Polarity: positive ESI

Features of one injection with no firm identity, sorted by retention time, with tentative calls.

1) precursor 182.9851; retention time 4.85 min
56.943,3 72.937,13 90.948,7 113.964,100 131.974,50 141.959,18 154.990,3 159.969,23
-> Reads as inorganic or metal-containing ion.

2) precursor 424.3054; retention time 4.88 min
159.117,3 211.148,3 335.237,16[C24H31O+] 353.248,43[C24H33O2+] 354.252,5 371.258,100[C24H35O3+] 372.262,13 389.269,17[C24H37O4+] 424.306,5[C24H42NO5+ (precursor)]
-> Likely 3-Dehydrocholic acid, CC(CCC(=O)O)C1CCC2C3C(O)CC4CC(=O)CCC4(C)C3CC(O)C12C or a close isomer (C24H38O5, [M+NH4]+). Likely class: Steroids and steroid derivatives.
Possible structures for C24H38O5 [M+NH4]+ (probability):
3-Dehydrocholic acid, CC(CCC(=O)O)C1CCC2C3C(O)CC4CC(=O)CCC4(C)C3CC(O)C12C 39%
not listed 61%

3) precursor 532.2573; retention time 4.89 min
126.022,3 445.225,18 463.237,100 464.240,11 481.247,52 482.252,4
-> Formula candidates: C25H42NO9S+ (100% of fragment height).

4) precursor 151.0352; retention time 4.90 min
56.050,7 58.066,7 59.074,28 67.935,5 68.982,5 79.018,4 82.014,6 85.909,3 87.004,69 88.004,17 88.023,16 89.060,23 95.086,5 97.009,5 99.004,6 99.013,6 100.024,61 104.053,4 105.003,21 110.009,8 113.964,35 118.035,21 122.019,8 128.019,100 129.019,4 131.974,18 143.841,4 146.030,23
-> Likely magnesium adduct ion: MgC5H7N2O2+.

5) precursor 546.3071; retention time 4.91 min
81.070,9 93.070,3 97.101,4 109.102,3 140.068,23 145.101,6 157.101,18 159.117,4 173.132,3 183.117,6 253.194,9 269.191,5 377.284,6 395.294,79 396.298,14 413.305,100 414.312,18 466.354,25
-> Ion formula C27H48NO8S+; adduct and structure open.

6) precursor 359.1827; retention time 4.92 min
52.919,2 67.054,2[C5H7+] 81.070,4[C6H9+] 91.054,2[C7H7+] 95.048,2 95.086,3[C7H11+] 101.060,2[C5H9O2+] 105.070,2[C8H9+] 107.085,3[C8H11+] 110.913,2 121.101,2[C9H13+] 142.086,2 145.101,2[C11H13+] 150.137,2 231.132,2 238.148,2 341.174,13[C19H26NaO4+] 341.210,2 359.183,100[C19H28NaO5+ (precursor)]
-> Ion formula probably C19H28NaO5+.

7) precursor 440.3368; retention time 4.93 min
81.070,21[C6H9+] 95.086,29[C7H11+] 107.086,23[C8H11+] 109.101,10[C8H13+] 111.080,9[C7H11O+] 119.086,21[C9H11+] 121.101,12[C9H13+] 133.101,10[C10H13+] 135.117,25[C10H15+] 137.096,7[C9H13O+] 144.103,8 145.101,24[C11H13+] 147.116,9[C11H15+] 149.096,35[C10H13O+] 149.132,12[C11H17+] 161.133,11[C12H17+] 173.132,9[C13H17+] 175.149,13[C13H19+] 187.149,7[C14H19+] 213.164,8[C16H21+] 243.211,25 338.256,10 355.264,74[C24H35O2+] 356.266,100 357.270,26 373.274,31[C24H37O3+] 374.276,20 440.340,64[C25H46NO5+ (precursor)]
-> Ion formula probably C25H46NO5+.
Possible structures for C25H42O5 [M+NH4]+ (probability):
COC1CCC2(C)C(C1)CC(O)C1C2CC(O)C2(C)C(C(C)CCC(=O)O)CCC12 24%
COC1CC2CC(O)CCC2(C)C2CC(O)C3(C)C(C(C)CCC(=O)O)CCC3C12 12%
COC1CC2C(C(O)CC3CC(O)CCC32C)C2CCC(C(C)CCC(=O)O)C12C 11%
not listed 53%

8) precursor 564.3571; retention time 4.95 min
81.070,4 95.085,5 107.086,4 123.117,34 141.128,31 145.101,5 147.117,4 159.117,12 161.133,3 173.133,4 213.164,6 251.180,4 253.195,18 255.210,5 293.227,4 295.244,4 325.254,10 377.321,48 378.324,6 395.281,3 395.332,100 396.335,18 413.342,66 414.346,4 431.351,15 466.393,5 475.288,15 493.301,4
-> Likely formula C28H50O8S ([M+NH4]+, ion C28H54NO8S+).

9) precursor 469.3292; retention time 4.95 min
61.040,7 81.070,10[C6H9+] 85.065,6[C5H9O+] 93.070,5[C7H9+] 95.086,10[C7H11+] 107.086,8[C8H11+] 109.101,11[C8H13+] 119.086,6[C9H11+] 121.102,9[C9H13+] 126.133,5 135.117,6[C10H15+] 140.069,6 145.102,7[C11H13+] 147.117,6[C11H15+] 159.117,9[C12H15+] 161.132,7 163.149,5[C12H19+] 173.134,8 175.148,6[C13H19+] 209.134,7 227.094,6 255.214,6 355.263,100[C24H35O2+] 355.980,6 356.267,28 373.273,12[C24H37O3+] 374.278,6 429.260,23
-> Likely formula C25H41NO6 ([M+NH4]+, ion C25H45N2O6+).
Possible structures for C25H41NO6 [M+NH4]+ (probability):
CC(CCC(=O)O)C1CCC2C3C(O)CC4CC(OC(N)=O)CCC4(C)C3CC(O)C12C (in silico) 22%
not listed 78%

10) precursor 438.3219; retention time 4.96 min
81.070,7[C6H9+] 93.070,11[C7H9+] 95.086,17[C7H11+] 105.070,10[C8H9+] 107.086,11[C8H11+] 109.102,14[C8H13+] 119.085,14[C9H11+] 121.101,7[C9H13+] 131.085,5[C10H11+] 135.117,4[C10H15+] 145.101,11[C11H13+] 147.117,6[C11H15+] 149.096,11[C10H13O+] 149.133,11[C11H17+] 159.117,14[C12H15+] 161.132,11[C12H17+] 173.133,4[C13H17+] 177.164,4 185.133,4[C14H17+] 187.148,4[C14H19+] 201.164,11[C15H21+] 213.164,4[C16H21+] 215.179,5[C16H23+] 337.251,5 355.264,100[C24H35O2+] 356.266,13 373.274,23[C24H37O3+] 438.319,5[C25H44NO5+ (precursor)]
-> Ion formula probably C25H44NO5+.

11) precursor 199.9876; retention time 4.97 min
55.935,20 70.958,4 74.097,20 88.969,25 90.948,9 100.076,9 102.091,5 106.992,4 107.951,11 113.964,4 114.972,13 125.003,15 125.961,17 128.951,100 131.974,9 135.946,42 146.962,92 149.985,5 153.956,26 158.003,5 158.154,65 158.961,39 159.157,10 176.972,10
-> Reads as inorganic or metal-containing ion.

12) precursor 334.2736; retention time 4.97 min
67.055,1 69.070,1[C5H9+] 80.050,21[C5H6N+] 83.086,2[C6H11+] 86.097,1 93.070,1 95.085,1 97.101,1 334.274,100[C21H36NO2+ (precursor)]
-> Likely 16-pyridin-1-ium-1-ylhexadecanoic acid, O=C(O)CCCCCCCCCCCCCCC[n+]1ccccc1 or a close isomer (C21H36NO2, [M]+).
Possible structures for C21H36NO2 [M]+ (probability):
16-pyridin-1-ium-1-ylhexadecanoic acid, O=C(O)CCCCCCCCCCCCCCC[n+]1ccccc1 72%
not listed 28%

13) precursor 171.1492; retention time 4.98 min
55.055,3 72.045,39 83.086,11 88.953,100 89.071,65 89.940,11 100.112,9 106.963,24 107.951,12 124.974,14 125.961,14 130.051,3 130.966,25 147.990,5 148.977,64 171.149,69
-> Likely formula C9H18N2O ([M+H]+, ion C9H19N2O+). Some main peaks are unassigned, so the spectrum may be mixed.

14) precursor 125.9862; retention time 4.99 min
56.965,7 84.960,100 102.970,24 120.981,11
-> Likely calcium adduct ion: CaC3H4NO2+.

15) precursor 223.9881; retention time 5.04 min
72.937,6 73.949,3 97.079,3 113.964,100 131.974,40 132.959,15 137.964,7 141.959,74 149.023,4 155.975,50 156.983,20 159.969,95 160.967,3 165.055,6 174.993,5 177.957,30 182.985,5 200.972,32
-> Reads as inorganic or metal-containing ion.

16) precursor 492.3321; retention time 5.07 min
60.081,7[C3H10N+] 69.070,9[C5H9+] 81.070,34[C6H9+] 85.029,100[C4H5O2+] 93.070,7[C7H9+] 95.086,28[C7H11+] 97.066,8[C6H9O+] 107.086,10[C8H11+] 109.101,15[C8H13+] 112.101,6 119.086,10[C9H11+] 121.101,6[C9H13+] 123.044,62[C7H7O2+] 133.100,8[C10H13+] 135.117,12[C10H15+] 145.101,10[C11H13+] 149.060,39[C9H9O2+] 159.117,8[C12H15+] 161.132,13[C12H17+] 163.075,50[C10H11O2+] 173.133,8[C13H17+] 179.227,6 187.148,10[C14H19+] 331.227,29[C21H31O3+] 426.848,7 457.297,27[C28H41O5+] 465.256,9 492.334,99[C28H46NO6+ (precursor)]
-> Ion formula probably C28H46NO6+. Likely class: Fatty Acyls.

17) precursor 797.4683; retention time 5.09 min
85.028,28[C4H5O2+] 91.039,16[C3H7O3+] 95.086,42[C7H11+] 107.085,18[C8H11+] 109.101,32[C8H13+] 119.086,14[C9H11+] 121.102,20[C9H13+] 133.101,18[C10H13+] 135.117,24[C10H15+] 141.018,100[C6H5O4+] 145.050,17[C6H9O4+] 149.132,22[C11H17+] 159.029,16[C6H7O5+] 161.133,19[C12H17+] 163.060,18[C6H11O5+] 163.148,20[C12H19+] 175.148,17[C13H19+] 177.164,25[C13H21+] 189.164,19[C14H21+] 201.164,19[C15H21+] 203.180,40[C15H23+] 207.176,15[C14H23O+] 215.180,14[C16H23+] 217.195,23[C16H25+] 229.195,16[C17H25+] 405.351,14[C30H45+] 423.362,59[C30H47O+] 441.372,35[C30H49O2+]
-> [M+H]+ of C42H68O14; a weak lead is Soyasaponin III, CC1(C)CC(O)C2(C)CCC3(C)C(=CCC4C5(C)CCC(OC6OC(C(=O)O)C(O)C(O)C6OC6OC(CO)C(O)C(O)C6O)C(C)(CO)C5CCC43C)C2C1 or something close to it.
Possible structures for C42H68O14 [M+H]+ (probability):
Soyasaponin III, CC1(C)CC(O)C2(C)CCC3(C)C(=CCC4C5(C)CCC(OC6OC(C(=O)O)C(O)C(O)C6OC6OC(CO)C(O)C(O)C6O)C(C)(CO)C5CCC43C)C2C1 29%
not listed 71%

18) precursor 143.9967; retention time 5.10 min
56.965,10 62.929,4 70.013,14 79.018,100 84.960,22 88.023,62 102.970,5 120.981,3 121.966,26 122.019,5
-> Reads as inorganic or metal-containing ion. This scan alone may not settle the call.

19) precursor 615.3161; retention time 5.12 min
146.058,11[C7H9NNaO+] 188.069,4[C9H11NNaO2+] 202.084,64[C10H13NNaO2+] 313.152,100 314.155,10 325.152,37 326.157,4 463.269,4 615.316,10[C33H44N4NaO6+ (precursor)]
-> [M+Na]+ of C33H44N4O6, probably Urobilinogen, CCC1=C(C)C(Cc2[nH]c(Cc3[nH]c(CC4NC(=O)C(C)=C4CC)c(C)c3CCC(=O)O)c(CCC(=O)O)c2C)NC1=O. Likely class: Tetrapyrroles and derivatives.
Possible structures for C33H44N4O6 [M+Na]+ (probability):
Urobilinogen, CCC1=C(C)C(Cc2[nH]c(Cc3[nH]c(CC4NC(=O)C(C)=C4CC)c(C)c3CCC(=O)O)c(CCC(=O)O)c2C)NC1=O 73%
CCC1=C(C)C(Cc2[nH]c(Cc3[nH]c(CC4NC(=O)C(CC)=C4C)c(C)c3CCC(=O)O)c(CCC(=O)O)c2C)NC1=O 8%
not listed 19%
